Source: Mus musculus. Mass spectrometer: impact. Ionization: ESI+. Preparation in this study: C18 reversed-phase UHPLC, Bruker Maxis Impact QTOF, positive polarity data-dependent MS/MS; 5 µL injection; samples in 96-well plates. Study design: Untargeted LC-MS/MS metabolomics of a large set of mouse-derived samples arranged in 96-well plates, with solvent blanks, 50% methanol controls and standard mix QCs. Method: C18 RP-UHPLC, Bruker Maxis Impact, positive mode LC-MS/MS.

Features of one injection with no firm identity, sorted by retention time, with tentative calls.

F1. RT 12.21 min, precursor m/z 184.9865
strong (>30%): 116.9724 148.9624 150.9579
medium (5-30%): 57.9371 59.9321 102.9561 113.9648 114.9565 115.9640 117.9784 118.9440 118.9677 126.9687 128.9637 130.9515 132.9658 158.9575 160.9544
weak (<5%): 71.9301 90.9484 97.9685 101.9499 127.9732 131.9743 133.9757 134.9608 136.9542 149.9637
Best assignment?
Likely inorganic or metal-containing ion.

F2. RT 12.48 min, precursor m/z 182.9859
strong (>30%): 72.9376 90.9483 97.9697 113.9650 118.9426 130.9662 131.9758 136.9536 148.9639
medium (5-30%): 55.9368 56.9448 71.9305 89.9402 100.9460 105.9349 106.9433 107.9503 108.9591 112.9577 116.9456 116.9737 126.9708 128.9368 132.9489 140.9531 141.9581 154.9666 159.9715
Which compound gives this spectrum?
Likely inorganic or metal-containing ion.

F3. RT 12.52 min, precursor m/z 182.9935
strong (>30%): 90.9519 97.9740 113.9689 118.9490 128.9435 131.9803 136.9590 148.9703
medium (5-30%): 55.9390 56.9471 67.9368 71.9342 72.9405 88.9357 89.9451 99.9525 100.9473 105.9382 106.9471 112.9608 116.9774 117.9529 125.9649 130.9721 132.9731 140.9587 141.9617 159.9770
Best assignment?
Likely inorganic or metal-containing ion.
